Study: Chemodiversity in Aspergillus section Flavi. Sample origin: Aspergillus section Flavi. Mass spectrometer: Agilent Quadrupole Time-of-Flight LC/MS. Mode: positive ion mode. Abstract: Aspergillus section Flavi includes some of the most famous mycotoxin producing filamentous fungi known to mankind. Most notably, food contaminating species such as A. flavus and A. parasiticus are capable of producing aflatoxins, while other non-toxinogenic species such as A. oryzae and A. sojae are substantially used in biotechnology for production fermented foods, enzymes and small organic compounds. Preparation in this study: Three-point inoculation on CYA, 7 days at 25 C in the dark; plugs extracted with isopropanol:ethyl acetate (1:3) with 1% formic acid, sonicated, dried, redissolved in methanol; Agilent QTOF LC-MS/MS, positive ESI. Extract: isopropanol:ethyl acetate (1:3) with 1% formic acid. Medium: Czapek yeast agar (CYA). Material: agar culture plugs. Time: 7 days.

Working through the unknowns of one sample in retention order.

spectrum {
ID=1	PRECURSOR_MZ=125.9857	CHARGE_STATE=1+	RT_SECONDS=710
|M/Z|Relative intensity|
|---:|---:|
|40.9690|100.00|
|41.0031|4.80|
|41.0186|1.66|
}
Likely inorganic or metal-containing ion. A better scan would help confirm this. (p = 0.78)

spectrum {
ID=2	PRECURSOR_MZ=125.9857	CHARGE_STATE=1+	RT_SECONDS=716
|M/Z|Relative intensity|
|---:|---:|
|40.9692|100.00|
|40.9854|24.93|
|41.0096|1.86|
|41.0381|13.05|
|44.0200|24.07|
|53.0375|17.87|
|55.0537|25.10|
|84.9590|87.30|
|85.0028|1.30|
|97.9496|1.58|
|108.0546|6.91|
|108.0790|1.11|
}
Likely inorganic or metal-containing ion. (p = 0.80)

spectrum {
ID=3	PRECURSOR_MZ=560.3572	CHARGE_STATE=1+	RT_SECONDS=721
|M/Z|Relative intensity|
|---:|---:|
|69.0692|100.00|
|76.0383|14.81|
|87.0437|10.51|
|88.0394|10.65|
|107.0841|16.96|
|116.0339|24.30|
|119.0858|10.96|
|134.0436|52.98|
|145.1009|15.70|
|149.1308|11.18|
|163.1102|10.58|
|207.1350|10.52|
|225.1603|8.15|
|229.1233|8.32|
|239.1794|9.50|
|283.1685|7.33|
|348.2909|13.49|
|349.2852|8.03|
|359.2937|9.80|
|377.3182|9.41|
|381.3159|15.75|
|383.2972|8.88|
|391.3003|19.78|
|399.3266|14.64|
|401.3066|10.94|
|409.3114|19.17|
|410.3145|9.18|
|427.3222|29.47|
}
Tentative composition C32H50NO7+. (p = 0.55).
Annotated peaks: 69.0692 C5H9+; 76.0383 C2H6NO2+; 87.0437 C4H7O2+; 88.0394 C3H6NO2+; 116.0339 C4H6NO3+; 119.0858 C9H11+; 134.0436 C4H8NO4+; 145.1009 C11H13+; 239.1794 C18H23+; 283.1685 C19H23O2+; 359.2937 C24H39O2+; 377.3182 C28H41+; 401.3066 C29H39N+•; 427.3222 C31H41N+•

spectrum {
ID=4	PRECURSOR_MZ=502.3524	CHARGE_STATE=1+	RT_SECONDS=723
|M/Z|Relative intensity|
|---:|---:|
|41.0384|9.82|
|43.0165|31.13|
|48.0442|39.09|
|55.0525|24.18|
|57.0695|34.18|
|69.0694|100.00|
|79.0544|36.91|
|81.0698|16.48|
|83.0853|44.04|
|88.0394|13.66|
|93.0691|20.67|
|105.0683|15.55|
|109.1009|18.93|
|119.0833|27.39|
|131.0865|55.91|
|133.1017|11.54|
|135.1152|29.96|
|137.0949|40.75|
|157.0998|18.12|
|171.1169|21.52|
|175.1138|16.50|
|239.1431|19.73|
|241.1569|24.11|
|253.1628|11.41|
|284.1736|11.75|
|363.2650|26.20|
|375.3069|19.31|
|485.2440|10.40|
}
Tentative composition C30H48NO5+. (p = 0.71).
Annotated peaks: 41.0384 C3H5+; 57.0695 C4H9+; 69.0694 C5H9+; 79.0544 C6H7+; 81.0698 C6H9+; 83.0853 C6H11+; 93.0691 C7H9+; 109.1009 C8H13+; 133.1017 C10H13+; 137.0949 C9H13O+; 157.0998 C12H13+; 171.1169 C13H15+; 239.1431 C17H19O+

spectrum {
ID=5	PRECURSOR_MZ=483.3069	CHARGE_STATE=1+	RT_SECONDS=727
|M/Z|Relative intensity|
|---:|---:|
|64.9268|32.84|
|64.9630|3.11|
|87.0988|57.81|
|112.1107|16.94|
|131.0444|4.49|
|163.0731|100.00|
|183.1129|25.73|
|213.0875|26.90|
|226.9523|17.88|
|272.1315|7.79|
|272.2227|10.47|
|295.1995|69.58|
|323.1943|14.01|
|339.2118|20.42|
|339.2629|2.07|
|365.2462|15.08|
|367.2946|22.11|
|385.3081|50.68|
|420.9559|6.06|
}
Composition C28H44NaO5+; not identified further. A better scan would help confirm this.

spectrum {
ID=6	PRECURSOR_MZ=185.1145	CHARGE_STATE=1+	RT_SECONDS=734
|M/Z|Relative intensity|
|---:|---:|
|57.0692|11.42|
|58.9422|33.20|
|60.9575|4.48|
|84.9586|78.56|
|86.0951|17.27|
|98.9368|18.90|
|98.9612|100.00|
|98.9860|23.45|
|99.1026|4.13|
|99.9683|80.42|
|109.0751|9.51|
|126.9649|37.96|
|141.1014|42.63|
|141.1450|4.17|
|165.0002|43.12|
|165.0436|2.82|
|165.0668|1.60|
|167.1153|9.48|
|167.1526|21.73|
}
Likely inorganic or metal-containing ion. A better scan would help confirm this. (p = 0.78)

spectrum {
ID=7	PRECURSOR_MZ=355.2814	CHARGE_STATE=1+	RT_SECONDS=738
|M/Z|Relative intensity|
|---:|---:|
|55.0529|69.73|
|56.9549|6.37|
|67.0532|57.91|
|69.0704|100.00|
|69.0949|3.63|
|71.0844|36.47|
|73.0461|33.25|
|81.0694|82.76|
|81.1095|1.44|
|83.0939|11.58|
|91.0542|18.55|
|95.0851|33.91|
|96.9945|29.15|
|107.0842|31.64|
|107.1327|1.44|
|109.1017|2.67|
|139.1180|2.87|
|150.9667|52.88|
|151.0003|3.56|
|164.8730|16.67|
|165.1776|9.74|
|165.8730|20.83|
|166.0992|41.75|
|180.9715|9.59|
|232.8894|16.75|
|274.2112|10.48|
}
Small ions: 95.0851 C7H11+, 91.0542 C7H7+, 81.0694 C6H9+. Often a marker: 91.0542 (benzyl or tropylium); isomers are possible.

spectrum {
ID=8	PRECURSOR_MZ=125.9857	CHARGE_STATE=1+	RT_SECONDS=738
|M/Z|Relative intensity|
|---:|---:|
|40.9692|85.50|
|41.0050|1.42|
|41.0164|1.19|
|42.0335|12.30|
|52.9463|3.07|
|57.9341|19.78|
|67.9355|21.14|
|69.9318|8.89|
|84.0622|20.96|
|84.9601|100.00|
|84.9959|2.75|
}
Likely inorganic or metal-containing ion. A better scan would help confirm this. (p = 0.78)

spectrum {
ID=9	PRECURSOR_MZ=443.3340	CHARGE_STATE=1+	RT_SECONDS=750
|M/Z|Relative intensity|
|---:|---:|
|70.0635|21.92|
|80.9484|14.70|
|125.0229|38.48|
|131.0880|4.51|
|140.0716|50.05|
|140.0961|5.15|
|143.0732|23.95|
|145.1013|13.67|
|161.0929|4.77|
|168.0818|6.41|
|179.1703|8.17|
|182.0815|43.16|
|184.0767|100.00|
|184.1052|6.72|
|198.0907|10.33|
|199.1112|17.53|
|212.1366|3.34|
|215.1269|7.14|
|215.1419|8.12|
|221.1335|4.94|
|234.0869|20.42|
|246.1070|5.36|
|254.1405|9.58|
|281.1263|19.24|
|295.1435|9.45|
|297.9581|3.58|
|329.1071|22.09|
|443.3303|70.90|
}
Small ions: 145.1013 C11H13+, 125.0229 C6H5O3+.

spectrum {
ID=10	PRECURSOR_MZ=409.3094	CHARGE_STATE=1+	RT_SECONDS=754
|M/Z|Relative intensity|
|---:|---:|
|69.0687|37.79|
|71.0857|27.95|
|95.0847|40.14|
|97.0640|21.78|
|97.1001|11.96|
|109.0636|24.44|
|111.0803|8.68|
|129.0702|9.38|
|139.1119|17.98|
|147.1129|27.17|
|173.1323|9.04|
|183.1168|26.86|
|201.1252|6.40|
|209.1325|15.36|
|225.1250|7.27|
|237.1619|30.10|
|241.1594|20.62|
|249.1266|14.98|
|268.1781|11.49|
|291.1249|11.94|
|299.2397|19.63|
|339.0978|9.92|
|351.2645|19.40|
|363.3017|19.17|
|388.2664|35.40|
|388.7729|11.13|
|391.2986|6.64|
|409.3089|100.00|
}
Tentative composition C28H41O2+. Class: Steroids and steroid derivatives. (p = 0.74).
Annotated peaks: 69.0687 C5H9+; 71.0857 C5H11+; 95.0847 C7H11+; 97.0640 C6H9O+; 97.1001 C7H13+; 109.0636 C7H9O+; 111.0803 C7H11O+; 129.0702 C10H9+; 139.1119 C9H15O+; 173.1323 C13H17+; 183.1168 C14H15+; 209.1325 C16H17+; 391.2986 C28H39O+ loss of H2O; 409.3089 C28H41O2+ (precursor)
Ranked candidates: 3beta,5alpha,9alpha-trihydroxyergosta-7,22-dien-6-one, CC(C)C(C)C=CC(C)C1CCC2C3=CC(=O)C4(O)CC(O)CCC4(C)C3(O)CCC21C as [M+H-2H2O]+ (4%); 24-hydroxylergosta-4,6,8(14),22-tetraen-3-one, CC(C=CC(C)(O)C(C)C)C1CCC2=C3C=CC4=CC(=O)CCC4(C)C3CCC21C as [M+H]+ (4%); ganodesterone, CC(C)C(C)C=CC(C)C1CCC2C3=CC(=O)C4=CC(=O)CCC4(C)C3CCC21C as [M+H]+ (3%); something else (89%)

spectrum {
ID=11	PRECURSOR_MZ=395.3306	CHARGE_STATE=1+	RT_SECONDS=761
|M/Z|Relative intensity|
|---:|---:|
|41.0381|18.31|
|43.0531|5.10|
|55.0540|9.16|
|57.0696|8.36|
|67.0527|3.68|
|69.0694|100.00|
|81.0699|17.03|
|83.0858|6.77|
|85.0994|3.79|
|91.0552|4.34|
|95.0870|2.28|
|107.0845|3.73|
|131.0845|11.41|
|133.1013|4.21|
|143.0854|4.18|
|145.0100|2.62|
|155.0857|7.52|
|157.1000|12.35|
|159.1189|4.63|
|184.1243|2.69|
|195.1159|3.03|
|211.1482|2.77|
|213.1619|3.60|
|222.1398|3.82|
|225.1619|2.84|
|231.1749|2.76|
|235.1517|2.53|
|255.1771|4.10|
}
Ion C28H43O+, likely [M+H]+ of C28H42O; structure open. (p = 0.78).
Annotated peaks: 41.0381 C3H5+; 55.0540 C4H7+; 57.0696 C4H9+; 69.0694 C5H9+; 81.0699 C6H9+; 83.0858 C6H11+; 131.0845 C10H11+; 133.1013 C10H13+; 143.0854 C11H11+; 155.0857 C12H11+; 157.1000 C12H13+
Ranked candidates: CC(C)C(C)C=CC(C)C1CC=C2C3=C(CCC21C)C1(C)CCC(O)CC1=CC3 as [M+H]+ (30%); Cc1c2c(cc3c1CCC1(C)C3CCC1C(C)C=CC(C)C(C)C)CC(O)CC2 as [M+H]+ (8%); Cerevisterol, CC(C)C(C)C=CC(C)C1CCC2C3=CC(O)C4(O)CC(O)CCC4(C)C3CCC21C as [M+H-2H2O]+ (5%); something else (57%)

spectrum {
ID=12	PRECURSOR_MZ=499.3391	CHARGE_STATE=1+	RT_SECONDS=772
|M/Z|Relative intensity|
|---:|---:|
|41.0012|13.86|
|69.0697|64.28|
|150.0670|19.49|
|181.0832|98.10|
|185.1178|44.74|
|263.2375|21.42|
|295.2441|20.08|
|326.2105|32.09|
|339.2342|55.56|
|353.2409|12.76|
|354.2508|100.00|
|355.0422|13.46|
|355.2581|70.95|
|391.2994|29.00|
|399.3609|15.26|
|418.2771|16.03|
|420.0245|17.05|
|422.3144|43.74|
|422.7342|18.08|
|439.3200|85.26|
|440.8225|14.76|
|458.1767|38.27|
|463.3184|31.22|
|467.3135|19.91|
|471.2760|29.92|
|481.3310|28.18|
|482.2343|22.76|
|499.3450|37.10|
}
Precursor loses CH4O to 467.3135, 2 H2O to 463.3184. Small ions: 69.0697 C5H9+.

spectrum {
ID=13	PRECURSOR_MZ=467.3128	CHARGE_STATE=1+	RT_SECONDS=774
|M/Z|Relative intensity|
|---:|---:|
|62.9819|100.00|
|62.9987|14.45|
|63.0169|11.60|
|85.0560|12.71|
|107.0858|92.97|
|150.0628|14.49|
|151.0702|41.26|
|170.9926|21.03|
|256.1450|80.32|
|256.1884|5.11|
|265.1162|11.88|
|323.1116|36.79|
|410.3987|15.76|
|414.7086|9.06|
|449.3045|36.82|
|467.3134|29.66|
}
Tentative composition C28H44NaO4+. Another ion of the same compound would help confirm this. Much of the strong signal is not assigned to this ion.

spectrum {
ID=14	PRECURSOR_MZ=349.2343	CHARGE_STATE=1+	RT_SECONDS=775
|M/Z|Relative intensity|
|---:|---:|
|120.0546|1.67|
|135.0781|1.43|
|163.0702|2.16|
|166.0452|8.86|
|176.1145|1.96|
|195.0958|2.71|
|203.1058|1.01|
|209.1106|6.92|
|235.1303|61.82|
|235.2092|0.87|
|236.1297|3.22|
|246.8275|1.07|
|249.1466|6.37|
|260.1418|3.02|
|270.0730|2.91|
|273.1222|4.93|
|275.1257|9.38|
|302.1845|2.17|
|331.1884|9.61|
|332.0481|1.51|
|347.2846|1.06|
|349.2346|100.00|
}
Tentative composition C19H34NaO4+. Another ion of the same compound would help confirm this. (p = 0.73).
Annotated peaks: 235.1303 C12H20NaO3+; 349.2346 C19H34NaO4+ (precursor)

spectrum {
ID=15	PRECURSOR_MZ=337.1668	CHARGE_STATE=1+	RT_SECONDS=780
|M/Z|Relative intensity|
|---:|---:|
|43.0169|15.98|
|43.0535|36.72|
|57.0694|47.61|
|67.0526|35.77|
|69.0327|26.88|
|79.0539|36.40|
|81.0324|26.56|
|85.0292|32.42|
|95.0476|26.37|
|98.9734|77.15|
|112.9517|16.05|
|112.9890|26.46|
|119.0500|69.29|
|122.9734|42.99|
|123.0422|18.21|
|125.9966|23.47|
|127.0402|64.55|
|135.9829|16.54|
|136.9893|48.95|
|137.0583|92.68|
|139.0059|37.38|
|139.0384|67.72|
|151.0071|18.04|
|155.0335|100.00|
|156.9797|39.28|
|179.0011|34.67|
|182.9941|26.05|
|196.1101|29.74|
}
Small ions: 79.0539 C6H7+, 57.0694 C4H9+, 43.0535 C3H7+.

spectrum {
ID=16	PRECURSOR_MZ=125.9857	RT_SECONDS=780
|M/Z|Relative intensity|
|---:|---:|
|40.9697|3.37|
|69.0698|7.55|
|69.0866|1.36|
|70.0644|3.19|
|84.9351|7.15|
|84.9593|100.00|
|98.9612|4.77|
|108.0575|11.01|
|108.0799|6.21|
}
Likely inorganic or metal-containing ion. (p = 0.80)

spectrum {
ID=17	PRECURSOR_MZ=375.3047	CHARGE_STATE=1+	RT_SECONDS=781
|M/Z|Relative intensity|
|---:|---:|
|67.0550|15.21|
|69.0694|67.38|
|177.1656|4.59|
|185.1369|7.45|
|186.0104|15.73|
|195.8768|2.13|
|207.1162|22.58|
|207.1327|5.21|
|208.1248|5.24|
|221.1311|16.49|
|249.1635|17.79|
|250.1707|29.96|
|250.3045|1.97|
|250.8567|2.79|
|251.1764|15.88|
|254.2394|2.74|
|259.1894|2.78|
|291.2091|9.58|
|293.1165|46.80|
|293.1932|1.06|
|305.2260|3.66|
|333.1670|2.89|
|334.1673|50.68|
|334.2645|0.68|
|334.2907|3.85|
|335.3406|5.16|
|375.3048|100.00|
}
Tentative composition C28H39+. Another ion of the same compound would help confirm this. (p = 0.59).
Annotated peaks: 67.0550 C5H7+; 69.0694 C5H9+; 207.1162 C16H15+; 221.1311 C17H17+; 249.1635 C19H21+; 250.1707 C19H22+•; 291.2091 C22H27+ loss of C6H12; 305.2260 C23H29+ loss of C5H10; 375.3048 C28H39+ (precursor)

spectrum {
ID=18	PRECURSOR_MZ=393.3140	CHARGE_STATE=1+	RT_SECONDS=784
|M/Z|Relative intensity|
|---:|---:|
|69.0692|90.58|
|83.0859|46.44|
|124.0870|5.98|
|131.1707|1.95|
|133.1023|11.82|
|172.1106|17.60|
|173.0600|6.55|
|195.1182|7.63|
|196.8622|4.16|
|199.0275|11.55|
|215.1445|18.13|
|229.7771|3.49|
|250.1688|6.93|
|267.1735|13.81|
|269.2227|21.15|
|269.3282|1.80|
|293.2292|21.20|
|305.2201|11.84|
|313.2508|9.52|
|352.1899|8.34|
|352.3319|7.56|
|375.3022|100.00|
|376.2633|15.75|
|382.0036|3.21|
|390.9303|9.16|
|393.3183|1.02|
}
Tentative composition C28H41O+. (p = 0.55).
Annotated peaks: 69.0692 C5H9+; 83.0859 C6H11+; 267.1735 C19H23O+; 313.2508 C22H33O+ loss of C6H8; 375.3022 C28H39+ loss of H2O; 393.3183 C28H41O+ (precursor)

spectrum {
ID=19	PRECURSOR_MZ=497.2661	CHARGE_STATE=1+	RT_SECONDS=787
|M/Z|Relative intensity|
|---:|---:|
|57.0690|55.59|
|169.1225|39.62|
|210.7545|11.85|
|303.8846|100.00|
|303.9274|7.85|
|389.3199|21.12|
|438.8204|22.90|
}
Small ions: 169.1225 C10H17O2+, 57.0690 C4H9+.
